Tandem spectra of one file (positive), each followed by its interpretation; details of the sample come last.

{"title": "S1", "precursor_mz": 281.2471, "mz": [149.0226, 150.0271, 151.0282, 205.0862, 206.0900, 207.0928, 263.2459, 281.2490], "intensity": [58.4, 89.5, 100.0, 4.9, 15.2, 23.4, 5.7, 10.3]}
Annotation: Best ion formula, uncertain: C18H33O2+. Another ion of the same compound would help confirm this. Some main peaks are unassigned, so the spectrum may be mixed. Observed at 173 s.

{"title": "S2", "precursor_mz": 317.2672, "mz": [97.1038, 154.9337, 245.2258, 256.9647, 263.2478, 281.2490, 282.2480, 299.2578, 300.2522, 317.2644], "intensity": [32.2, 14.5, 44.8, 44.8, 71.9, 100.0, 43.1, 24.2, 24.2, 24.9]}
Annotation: Ion formula C18H37O4+; adduct and structure open. A better scan would help confirm this. Observed at 173 s.

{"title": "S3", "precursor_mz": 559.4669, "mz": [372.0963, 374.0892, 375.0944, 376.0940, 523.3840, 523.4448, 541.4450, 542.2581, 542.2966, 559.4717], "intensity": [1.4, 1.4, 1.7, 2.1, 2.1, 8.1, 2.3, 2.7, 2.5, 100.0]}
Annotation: Losses from the precursor: 2 H2O to 523.4448. Observed at 174 s.

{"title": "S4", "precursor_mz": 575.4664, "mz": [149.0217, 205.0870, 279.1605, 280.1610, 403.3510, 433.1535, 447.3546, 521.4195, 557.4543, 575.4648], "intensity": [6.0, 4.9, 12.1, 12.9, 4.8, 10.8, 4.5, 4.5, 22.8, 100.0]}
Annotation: Best ion formula, uncertain: C36H63O5+. Another ion of the same compound would help confirm this. Observed at 174 s.

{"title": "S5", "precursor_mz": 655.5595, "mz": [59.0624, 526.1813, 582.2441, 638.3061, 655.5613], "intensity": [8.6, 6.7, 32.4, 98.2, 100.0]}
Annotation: Best ion formula, uncertain: C38H75N2O6+. Another ion of the same compound would help confirm this. Some main peaks are unassigned, so the spectrum may be mixed. Observed at 175 s.

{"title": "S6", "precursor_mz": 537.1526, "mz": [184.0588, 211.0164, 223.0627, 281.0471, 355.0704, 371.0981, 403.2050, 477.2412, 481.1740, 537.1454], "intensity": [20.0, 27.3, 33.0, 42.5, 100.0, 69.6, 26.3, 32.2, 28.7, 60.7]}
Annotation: Likely siloxane background ion. A better scan would help confirm this. Confidence 0.85. Observed at 178 s.

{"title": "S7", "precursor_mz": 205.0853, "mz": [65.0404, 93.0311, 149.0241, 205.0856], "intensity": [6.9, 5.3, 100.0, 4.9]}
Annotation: Tentatively Monobutyl phthalate, CCCCOC(=O)c1ccccc1C(=O)O or a related isomer (C12H14O4, [M+H-H2O]+). A better scan would help confirm this. Confidence 0.51. Observed at 180 s.
Assigned peaks: 205.0856 = C12H13O3+ precursor | 149.0241 = C8H5O3+
Chance of each structure for C12H14O4 [M+H-H2O]+: Monobutyl phthalate, CCCCOC(=O)c1ccccc1C(=O)O (0.41) | something else (0.59)

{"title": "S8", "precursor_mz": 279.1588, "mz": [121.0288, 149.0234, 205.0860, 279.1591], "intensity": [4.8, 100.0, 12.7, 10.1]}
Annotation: Ion C16H23O4+, likely [M+H]+ of C16H22O4; structure open. Class: Benzene and substituted derivatives. Confidence 0.88. Observed at 180 s.
Assigned peaks: 279.1591 = C16H23O4+ precursor | 205.0860 = C12H13O3+ | 149.0234 = C8H5O3+ | 121.0288 = C7H5O2+
Chance of each structure for C16H22O4 [M+H]+: Dibutyl phthalate, CCCCOC(=O)c1ccccc1C(=O)OCCCC (0.32) | Octyl hydrogen phthalate, CCCCCCCCOC(=O)c1ccccc1C(=O)O (0.14) | Butyl isobutyl phthalate, CCCCOC(=O)c1ccccc1C(=O)OCC(C)C (0.08) | Diisobutyl phthalate, CC(C)COC(=O)c1ccccc1C(=O)OCC(C)C (0.07) | something else (0.39)

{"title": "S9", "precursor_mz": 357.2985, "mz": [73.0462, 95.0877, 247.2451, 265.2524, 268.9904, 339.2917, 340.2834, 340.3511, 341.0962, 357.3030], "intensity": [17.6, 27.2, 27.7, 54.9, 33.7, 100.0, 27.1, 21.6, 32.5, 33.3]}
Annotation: Best ion formula, uncertain: C21H41O4+. Observed at 181 s.

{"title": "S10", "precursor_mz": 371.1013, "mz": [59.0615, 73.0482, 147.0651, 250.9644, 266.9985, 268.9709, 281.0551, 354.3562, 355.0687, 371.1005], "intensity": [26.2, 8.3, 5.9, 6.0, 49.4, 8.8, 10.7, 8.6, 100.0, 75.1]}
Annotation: Likely siloxane background ion. Confidence 0.95. Observed at 181 s.

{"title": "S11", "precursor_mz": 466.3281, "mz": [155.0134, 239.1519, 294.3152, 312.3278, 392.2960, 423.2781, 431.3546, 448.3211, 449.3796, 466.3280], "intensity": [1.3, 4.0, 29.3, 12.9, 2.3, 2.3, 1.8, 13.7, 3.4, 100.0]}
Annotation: Ion C23H49NO6P+, likely [M+H]+ of C23H48NO6P; structure open. Class: Glycerophospholipids. A better scan would help confirm this. Confidence 0.88. Observed at 181 s.
Assigned peaks: 466.3280 = C23H49NO6P+ precursor | 294.3152 = C20H40N+ | 239.1519 = C13H21NO3+•

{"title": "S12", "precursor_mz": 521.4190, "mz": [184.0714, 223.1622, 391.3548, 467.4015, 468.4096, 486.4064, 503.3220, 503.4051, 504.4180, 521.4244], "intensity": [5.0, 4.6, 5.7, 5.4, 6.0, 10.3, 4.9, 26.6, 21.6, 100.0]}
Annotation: Unknown. Observed at 181 s.

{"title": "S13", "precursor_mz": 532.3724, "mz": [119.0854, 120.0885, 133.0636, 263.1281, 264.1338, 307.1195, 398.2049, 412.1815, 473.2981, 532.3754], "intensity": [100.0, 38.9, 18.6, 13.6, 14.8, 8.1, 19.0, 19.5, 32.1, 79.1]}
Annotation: Losses from the precursor: C3H9N to 473.2981. Small ions: 119.0854 C9H11+. Observed at 182 s.

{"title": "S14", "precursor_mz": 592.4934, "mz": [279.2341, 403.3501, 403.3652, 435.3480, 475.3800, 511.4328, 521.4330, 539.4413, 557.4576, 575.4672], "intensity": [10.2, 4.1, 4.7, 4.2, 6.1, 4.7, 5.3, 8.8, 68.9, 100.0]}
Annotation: Ion C36H66NO5+, likely [M+NH4]+ of C36H62O5; structure open. Confidence 0.90. Observed at 182 s.
Assigned peaks: 575.4672 = C36H63O5+ | 557.4576 = C36H61O4+ | 521.4330 = C36H57O2+ | 435.3480 = C27H47O4+

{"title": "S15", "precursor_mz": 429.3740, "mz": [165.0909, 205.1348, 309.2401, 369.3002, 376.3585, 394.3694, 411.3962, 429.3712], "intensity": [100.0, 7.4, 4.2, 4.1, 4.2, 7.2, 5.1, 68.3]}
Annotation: Best ion formula, uncertain: C29H49O2+. A better scan would help confirm this. Confidence 0.74. Observed at 192 s.
Assigned peaks: 429.3712 = C29H49O2+ precursor | 165.0909 = C10H13O2+

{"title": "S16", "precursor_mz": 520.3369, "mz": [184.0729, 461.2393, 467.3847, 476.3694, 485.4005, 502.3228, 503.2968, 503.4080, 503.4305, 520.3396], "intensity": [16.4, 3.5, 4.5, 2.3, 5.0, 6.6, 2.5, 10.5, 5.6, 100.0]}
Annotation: Best ion formula, uncertain: C26H51NO7P+. A better scan would help confirm this. Observed at 192 s.

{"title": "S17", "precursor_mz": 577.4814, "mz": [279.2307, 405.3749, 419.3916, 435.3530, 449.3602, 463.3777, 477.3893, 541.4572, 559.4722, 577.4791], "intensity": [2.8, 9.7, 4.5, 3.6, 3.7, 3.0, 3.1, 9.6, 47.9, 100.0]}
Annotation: Best ion formula, uncertain: C36H65O5+. Another ion of the same compound would help confirm this. Confidence 0.88. Observed at 194 s.
Assigned peaks: 577.4791 = C36H65O5+ precursor | 559.4722 = C36H63O4+ | 463.3777 = C29H51O4+ | 449.3602 = C28H49O4+ | 279.2307 = C18H31O2+

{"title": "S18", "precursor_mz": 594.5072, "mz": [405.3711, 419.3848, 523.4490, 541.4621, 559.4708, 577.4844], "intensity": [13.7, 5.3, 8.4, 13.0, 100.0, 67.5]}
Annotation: Ion C36H68NO5+, likely [M+NH4]+ of C36H64O5; structure open. Confidence 0.87. Observed at 194 s.
Assigned peaks: 577.4844 = C36H65O5+ | 559.4708 = C36H63O4+ | 541.4621 = C36H61O3+ | 523.4490 = C36H59O2+ | 405.3711 = C27H49O2+

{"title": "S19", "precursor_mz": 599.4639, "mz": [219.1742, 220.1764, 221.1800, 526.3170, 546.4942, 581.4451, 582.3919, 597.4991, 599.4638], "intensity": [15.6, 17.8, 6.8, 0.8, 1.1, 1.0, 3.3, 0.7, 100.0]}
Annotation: Best ion formula, uncertain: C36H64NaO5+. Another ion of the same compound would help confirm this. Observed at 194 s.

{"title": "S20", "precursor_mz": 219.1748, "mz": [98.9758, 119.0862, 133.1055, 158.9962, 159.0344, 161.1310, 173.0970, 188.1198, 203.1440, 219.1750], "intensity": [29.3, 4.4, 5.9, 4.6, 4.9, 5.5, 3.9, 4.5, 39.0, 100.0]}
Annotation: Small ions: 119.0862 C9H11+. Observed at 195 s.

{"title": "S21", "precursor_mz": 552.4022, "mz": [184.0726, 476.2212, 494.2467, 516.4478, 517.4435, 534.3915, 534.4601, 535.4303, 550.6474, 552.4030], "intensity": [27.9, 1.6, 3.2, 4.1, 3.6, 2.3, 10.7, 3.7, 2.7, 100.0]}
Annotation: A weak lead: PC O-20:0, C28H58NO7P, [M+H]+. Confidence 0.62. Observed at 196 s.
Assigned peaks: 552.4030 = C28H59NO7P+ precursor | 534.3915 = C28H57NO6P+ | 184.0726 = C5H15NO4P+

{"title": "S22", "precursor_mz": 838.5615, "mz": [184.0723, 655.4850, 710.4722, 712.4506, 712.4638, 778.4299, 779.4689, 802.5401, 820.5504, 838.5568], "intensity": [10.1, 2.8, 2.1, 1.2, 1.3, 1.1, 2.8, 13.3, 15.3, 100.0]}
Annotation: Best ion formula, uncertain: C46H81NO10P+. Confidence 0.51. Observed at 197 s.
Assigned peaks: 838.5568 = C46H81NO10P+ precursor | 820.5504 = C46H79NO9P+ | 802.5401 = C46H77NO8P+ | 710.4722 = C39H69NO8P+ | 655.4850 = C41H68O4P+ | 184.0723 = C5H15NO4P+

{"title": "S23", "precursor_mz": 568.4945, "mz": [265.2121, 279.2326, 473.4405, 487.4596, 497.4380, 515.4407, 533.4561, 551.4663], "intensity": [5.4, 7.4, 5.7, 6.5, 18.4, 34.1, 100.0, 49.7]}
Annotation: Best ion formula, uncertain: C34H66NO5+. Confidence 0.58. Observed at 199 s.
Assigned peaks: 551.4663 = C34H63O5+ | 533.4561 = C34H61O4+ | 279.2326 = C18H31O2+

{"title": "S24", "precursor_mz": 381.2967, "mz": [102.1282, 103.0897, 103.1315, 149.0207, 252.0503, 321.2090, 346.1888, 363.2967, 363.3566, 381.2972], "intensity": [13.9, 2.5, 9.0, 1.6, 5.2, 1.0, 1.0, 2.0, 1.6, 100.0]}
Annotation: Best ion formula, uncertain: C21H42NaO4+. Another ion of the same compound would help confirm this. Observed at 204 s.

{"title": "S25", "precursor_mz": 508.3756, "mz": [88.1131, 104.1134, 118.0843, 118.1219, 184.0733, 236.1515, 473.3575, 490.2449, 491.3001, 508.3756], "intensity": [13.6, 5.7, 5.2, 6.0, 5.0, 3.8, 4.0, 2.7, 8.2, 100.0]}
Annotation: Best ion formula, uncertain: C26H55NO6P+. Observed at 205 s.

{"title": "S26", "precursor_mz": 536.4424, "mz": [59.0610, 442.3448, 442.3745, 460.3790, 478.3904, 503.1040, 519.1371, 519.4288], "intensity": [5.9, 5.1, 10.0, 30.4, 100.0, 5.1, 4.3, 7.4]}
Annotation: Ranked ion formulas (unconfirmed): C31H58N3O4+ 0.09. Small ions: 59.0610 C2H7N2+. Observed at 205 s.

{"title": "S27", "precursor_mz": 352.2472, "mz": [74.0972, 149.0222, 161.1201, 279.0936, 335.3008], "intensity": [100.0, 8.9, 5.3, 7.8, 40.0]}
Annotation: Ion formula C20H34NO4+; adduct and structure open. A better scan would help confirm this. Confidence 0.93. Observed at 206 s.
Assigned peaks: 74.0972 = C4H12N+

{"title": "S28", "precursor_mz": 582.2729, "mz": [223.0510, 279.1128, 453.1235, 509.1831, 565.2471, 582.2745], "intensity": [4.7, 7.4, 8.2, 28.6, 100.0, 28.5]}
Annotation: Best ion formula, uncertain: C29H46NO7P2+. Confidence 0.59. Observed at 211 s.
Assigned peaks: 582.2745 = C29H46NO7P2+ precursor | 565.2471 = C29H43O7P2+ | 509.1831 = C25H35O7P2+ | 453.1235 = C21H27O7P2+ | 279.1128 = C8H25O6P2+ | 223.0510 = C11H12O3P+

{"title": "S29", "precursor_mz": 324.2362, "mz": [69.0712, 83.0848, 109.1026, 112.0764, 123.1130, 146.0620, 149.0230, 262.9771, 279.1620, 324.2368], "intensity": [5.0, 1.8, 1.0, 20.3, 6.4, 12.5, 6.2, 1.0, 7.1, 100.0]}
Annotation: Small ions: 112.0764 C6H10NO+, 83.0848 C6H11+. Observed at 213 s.

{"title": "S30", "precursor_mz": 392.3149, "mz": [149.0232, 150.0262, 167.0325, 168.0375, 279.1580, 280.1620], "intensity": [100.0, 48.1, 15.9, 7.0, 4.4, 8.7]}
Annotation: Best ion formula, uncertain: C24H42NO3+. The call may need more than this one scan. Confidence 0.71. Observed at 214 s.
Assigned peaks: 149.0232 = C8H5O3+

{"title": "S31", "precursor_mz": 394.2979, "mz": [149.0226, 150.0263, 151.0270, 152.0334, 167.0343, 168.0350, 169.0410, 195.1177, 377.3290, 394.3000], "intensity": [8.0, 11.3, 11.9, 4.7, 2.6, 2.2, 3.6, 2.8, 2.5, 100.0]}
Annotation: No annotation. Observed at 219 s.

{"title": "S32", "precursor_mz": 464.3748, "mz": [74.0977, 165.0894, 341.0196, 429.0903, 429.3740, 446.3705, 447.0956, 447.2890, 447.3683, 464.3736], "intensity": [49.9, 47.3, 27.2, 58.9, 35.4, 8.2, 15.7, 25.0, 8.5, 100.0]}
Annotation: Best ion formula, uncertain: C28H50NO4+. A better scan would help confirm this. Observed at 220 s.

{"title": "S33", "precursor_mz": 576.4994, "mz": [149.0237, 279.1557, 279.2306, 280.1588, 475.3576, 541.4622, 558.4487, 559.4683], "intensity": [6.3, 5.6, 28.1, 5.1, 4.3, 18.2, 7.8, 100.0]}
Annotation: Ion formula C36H66NO4+; adduct and structure open. A better scan would help confirm this. Observed at 220 s.

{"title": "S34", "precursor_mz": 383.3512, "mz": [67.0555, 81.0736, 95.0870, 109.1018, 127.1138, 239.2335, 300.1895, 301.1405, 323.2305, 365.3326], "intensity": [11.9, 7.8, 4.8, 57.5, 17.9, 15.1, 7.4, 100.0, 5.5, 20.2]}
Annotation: Ion formula C24H47O3+; adduct and structure open. Another ion of the same compound would help confirm this. Observed at 221 s.

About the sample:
Study design: Aedes albopictus were reared under short-day (diapause-inducing) or long-day (diapause-averting) photoperiod. Eggs were snap-frozen 11 days after oviposition. The study compares metabolomic and lipidomic profiles of diapausing and non-diapausing eggs.
Material: pooled human plasma standard
Method: QTOF positive mode
Run type: standard
Dataset: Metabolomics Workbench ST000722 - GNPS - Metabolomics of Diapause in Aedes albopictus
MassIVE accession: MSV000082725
